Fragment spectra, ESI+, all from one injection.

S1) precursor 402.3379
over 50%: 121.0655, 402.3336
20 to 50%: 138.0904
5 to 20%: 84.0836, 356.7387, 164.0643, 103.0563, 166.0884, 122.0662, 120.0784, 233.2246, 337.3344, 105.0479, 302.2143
C26H44NO2+; most likely C26H43NO2 as [M+H]+. No structure assigned. (p = 0.75). Retention 405 s.
Peak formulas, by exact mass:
  121.0655 C8H9O+
  138.0904 C8H12NO+
  233.2246 C17H29+
  402.3336 precursor

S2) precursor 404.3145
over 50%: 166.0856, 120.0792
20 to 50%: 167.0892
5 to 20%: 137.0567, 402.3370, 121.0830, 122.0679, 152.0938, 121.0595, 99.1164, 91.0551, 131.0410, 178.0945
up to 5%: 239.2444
The ion is C25H42NO3+. A better scan would help confirm this. Retention 410 s.

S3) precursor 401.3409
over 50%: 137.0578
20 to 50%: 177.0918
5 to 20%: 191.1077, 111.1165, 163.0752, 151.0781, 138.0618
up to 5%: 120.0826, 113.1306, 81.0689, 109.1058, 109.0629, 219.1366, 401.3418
The ion is C27H45O2+. A better scan would help confirm this. Much of the strong signal is not assigned to this ion. Retention 410 s.

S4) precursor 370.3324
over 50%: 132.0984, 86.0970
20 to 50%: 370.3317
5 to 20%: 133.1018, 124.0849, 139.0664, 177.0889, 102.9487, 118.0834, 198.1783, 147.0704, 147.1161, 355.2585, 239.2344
The ion is C22H44NO3+. Much of the strong signal is not assigned to this ion. Retention 411 s.

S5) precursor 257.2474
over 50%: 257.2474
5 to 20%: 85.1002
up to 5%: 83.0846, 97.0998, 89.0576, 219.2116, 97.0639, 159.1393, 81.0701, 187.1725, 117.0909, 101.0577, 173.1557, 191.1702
The ion is C16H33O2+. Retention 412 s.

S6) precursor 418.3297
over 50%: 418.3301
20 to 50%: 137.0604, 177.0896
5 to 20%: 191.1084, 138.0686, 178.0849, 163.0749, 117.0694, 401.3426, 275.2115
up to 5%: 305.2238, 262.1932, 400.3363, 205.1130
The ion is C24H45NNaO3+. This ion alone may not settle the call. Retention 419 s.

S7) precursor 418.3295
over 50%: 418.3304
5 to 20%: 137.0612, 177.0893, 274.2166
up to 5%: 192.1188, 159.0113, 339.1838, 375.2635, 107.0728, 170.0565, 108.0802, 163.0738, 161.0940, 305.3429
Tentative composition C26H44NO3+. A better scan would help confirm this. Retention 421 s.

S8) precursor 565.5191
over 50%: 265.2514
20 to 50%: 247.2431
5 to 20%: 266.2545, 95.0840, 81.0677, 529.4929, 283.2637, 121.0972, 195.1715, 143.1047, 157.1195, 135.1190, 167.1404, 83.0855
The ion is C36H69O4+. A better scan would help confirm this. Retention 422 s.

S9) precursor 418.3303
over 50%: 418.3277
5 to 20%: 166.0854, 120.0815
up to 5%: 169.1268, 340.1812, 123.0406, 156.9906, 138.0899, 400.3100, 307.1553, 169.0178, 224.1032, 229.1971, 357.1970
Tentative composition C24H45NNaO3+. This ion alone may not settle the call. Retention 422 s.

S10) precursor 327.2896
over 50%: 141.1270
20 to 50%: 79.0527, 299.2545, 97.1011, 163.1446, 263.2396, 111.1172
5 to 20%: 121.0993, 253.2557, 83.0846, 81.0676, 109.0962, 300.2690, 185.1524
Tentative composition C20H39O3+. Retention 426 s.

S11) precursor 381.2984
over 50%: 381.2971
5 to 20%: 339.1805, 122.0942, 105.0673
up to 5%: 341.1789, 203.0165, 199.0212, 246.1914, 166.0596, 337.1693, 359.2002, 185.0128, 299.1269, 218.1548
Tentative composition C21H42NaO4+. This ion alone may not settle the call. Retention 429 s.

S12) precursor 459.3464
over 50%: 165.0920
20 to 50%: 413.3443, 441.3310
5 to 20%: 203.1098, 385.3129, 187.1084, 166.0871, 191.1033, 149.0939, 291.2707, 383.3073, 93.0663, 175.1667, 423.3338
Tentative composition C29H47O4+. A better scan would help confirm this. Retention 429 s.

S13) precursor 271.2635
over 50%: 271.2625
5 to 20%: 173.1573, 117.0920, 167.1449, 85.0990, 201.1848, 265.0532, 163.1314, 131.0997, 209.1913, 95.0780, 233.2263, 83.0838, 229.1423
C17H35O2+; most likely C17H34O2 as [M+H]+. No structure assigned. Retention 435 s.

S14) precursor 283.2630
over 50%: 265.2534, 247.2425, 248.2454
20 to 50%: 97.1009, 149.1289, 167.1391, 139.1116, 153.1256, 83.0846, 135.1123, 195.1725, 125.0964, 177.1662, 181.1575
The ion is C18H35O2+. Retention 438 s.

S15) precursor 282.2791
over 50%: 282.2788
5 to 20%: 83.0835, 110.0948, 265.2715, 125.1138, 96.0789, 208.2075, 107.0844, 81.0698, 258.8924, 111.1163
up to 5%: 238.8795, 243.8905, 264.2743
Tentative composition C18H36NO+. A better scan would help confirm this. Retention 444 s.

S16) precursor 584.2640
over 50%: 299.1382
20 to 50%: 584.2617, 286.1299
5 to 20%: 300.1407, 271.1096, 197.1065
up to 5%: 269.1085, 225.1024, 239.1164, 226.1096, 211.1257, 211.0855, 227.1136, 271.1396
Tentative composition C30H39ClN5O5+. A better scan would help confirm this. (p = 0.77). Retention 448 s.
Peak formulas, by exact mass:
  197.1065 C13H13N2+
  269.1085 C18H18Cl+
  584.2617 precursor

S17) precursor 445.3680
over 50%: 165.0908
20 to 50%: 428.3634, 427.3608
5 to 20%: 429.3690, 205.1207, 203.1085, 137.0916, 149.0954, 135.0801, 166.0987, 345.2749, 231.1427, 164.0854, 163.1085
C29H49O3+; most likely C29H48O3 as [M+H]+. No structure assigned. Class: Prenol lipids. (p = 0.81). Retention 449 s.
Chance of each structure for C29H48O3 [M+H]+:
  Cc1c(C)c2c(c(C)c1O)CC(=O)C(C)(CCCC(C)CCCC(C)CCCC(C)C)O2 4%
  Cc1c(C)c2c(c(C)c1O)CCC(C)(CCCC(C)CCCC(C)CCCC(C)C=O)O2 (in silico) 3%
  Cc1c(C)c2c(c(C)c1O)CCC(C)(CCCC(C)CCCC(C)CCCC1(C)CO1)O2 (in silico) 3%
  none of these 90%
Peak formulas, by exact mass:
  135.0801 C9H11O+
  149.0954 C10H13O+
  165.0908 C10H13O2+
  205.1207 C13H17O2+
  428.3634 C29H48O2+•

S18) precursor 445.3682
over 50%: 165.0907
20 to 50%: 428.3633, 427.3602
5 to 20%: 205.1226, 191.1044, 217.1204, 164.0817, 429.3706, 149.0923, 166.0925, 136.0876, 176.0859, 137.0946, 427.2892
C29H49O3+; most likely C29H48O3 as [M+H]+. No structure assigned. Class: Prenol lipids. (p = 0.81). Retention 450 s.
Chance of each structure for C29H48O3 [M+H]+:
  Cc1c(C)c2c(c(C)c1O)CC(=O)C(C)(CCCC(C)CCCC(C)CCCC(C)C)O2 4%
  Cc1c(C)c2c(c(C)c1O)CCC(C)(CCCC(C)CCCC(C)CCCC(C)C=O)O2 (in silico) 3%
  Cc1c(C)c2c(c(C)c1O)CCC(C)(CCCC(C)CCCC(C)CCCC1(C)CO1)O2 (in silico) 3%
  none of these 90%
Peak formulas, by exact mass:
  137.0946 C9H13O+
  165.0907 C10H13O2+
  205.1226 C13H17O2+
  217.1204 C14H17O2+
  428.3633 C29H48O2+•

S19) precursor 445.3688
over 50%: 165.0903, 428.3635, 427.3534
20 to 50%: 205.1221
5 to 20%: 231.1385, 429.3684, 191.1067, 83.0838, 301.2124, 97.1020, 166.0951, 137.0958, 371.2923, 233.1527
C29H49O3+; most likely C29H48O3 as [M+H]+. No structure assigned. Class: Prenol lipids. (p = 0.83). Retention 451 s.
Chance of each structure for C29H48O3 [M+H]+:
  Cc1c(C)c2c(c(C)c1O)CC(=O)C(C)(CCCC(C)CCCC(C)CCCC(C)C)O2 4%
  Cc1c(C)c2c(c(C)c1O)CCC(C)(CCCC(C)CCCC(C)CCCC(C)C=O)O2 (in silico) 3%
  Cc1c(C)c2c(c(C)c1O)CCC(C)(CCCC(C)CCCC(C)CCCC1(C)CO1)O2 (in silico) 3%
  none of these 90%
Peak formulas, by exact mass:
  137.0958 C9H13O+
  165.0903 C10H13O2+
  191.1067 C12H15O2+
  205.1221 C13H17O2+
  231.1385 C15H19O2+
  233.1527 C15H21O2+
  371.2923 C25H39O2+ loss of C4H10O
  427.3534 C29H47O2+ loss of H2O
  428.3635 C29H48O2+•

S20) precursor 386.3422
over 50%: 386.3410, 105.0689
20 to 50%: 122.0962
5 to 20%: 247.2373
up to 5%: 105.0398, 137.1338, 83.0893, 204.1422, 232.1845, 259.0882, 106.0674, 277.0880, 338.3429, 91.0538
C26H44NO+; most likely C26H43NO as [M+H]+. No structure assigned. A better scan would help confirm this. (p = 0.92). Retention 454 s.
Peak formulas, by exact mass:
  105.0689 C8H9+
  122.0962 C8H12N+
  386.3410 precursor

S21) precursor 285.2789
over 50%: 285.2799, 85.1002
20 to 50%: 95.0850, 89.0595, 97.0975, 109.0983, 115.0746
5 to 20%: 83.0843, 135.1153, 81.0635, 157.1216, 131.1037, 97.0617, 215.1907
C18H37O2+; most likely C18H36O2 as [M+H]+. No structure assigned. Class: Fatty Acyls. (p = 0.77). Retention 455 s.
Chance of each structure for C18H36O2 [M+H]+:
  7,15-dimethylhexadecanoic acid, CC(C)CCCCCCCC(C)CCCCCC(=O)O 11%
  stearic acid, CCCCCCCCCCCCCCCCCC(=O)O 7%
  none of these 82%
Peak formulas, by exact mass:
  83.0843 C6H11+
  85.1002 C6H13+
  95.0850 C7H11+
  115.0746 C6H11O2+
  135.1153 C10H15+
  157.1216 C9H17O2+
  285.2799 precursor

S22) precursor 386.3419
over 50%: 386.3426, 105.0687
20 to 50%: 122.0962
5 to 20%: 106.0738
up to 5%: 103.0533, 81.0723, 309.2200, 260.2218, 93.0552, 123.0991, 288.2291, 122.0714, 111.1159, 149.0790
Tentatively the lipid FA 18:1 amide of phenethylamine (C26H43NO, [M+H]+). (p = 0.51). Retention 456 s.
Peak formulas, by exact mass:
  105.0687 C8H9+
  122.0962 C8H12N+
  386.3426 precursor

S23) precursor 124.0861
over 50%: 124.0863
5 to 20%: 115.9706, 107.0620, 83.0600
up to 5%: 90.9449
Tentative composition C6H10N3+. Retention 460 s.

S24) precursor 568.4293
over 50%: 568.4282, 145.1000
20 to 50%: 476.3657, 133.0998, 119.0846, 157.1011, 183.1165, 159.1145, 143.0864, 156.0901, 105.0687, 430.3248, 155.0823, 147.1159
Small ions: 157.1011 C12H13+, 147.1159 C11H15+, 145.1000 C11H13+, 119.0846 C9H11+. Retention 468 s.

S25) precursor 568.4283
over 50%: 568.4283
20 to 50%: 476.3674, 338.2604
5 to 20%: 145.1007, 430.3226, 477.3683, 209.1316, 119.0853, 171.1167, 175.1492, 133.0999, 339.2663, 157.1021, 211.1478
Small ions: 171.1167 C13H15+, 145.1007 C11H13+, 119.0853 C9H11+. Retention 469 s.

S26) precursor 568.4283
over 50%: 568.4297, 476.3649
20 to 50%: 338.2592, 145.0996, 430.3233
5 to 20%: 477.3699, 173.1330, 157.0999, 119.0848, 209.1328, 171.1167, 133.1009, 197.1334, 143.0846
Small ions: 173.1330 C13H17+, 171.1167 C13H15+, 143.0846 C11H11+, 133.1009 C10H13+, 119.0848 C9H11+. Retention 470 s.

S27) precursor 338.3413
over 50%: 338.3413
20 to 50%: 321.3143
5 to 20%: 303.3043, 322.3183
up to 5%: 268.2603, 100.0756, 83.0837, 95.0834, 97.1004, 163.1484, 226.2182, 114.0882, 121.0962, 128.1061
Tentatively the lipid FA 22:1 amide (C22H43NO, [M+H]+). A better scan would help confirm this. (p = 0.69). Retention 473 s.
Peak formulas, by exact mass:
  97.1004 C7H13+
  100.0756 C5H10NO+
  128.1061 C7H14NO+
  163.1484 C12H19+
  303.3043 C22H39+ loss of H2O + NH3
  321.3143 C22H41O+ loss of NH3
  338.3413 precursor

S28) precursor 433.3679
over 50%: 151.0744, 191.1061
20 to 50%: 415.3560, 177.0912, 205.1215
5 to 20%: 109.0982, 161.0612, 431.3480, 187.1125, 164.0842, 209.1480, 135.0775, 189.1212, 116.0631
Tentative composition C28H49O3+. (p = 0.87). Retention 476 s.
Peak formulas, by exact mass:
  151.0744 C9H11O2+
  177.0912 C11H13O2+
  191.1061 C12H15O2+
  205.1215 C13H17O2+
  415.3560 C28H47O2+ loss of H2O

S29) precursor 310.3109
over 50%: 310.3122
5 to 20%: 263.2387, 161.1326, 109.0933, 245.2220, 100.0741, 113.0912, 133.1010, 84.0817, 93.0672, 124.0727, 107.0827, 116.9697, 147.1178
No confident match or formula. Retention 477 s.

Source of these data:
Organism: Homo sapiens
MS platform: maXis
Method: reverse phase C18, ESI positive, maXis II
Extract: methanol-water (1:1)
Clinical group: healthy
Material: feces
Project: twin study
MassIVE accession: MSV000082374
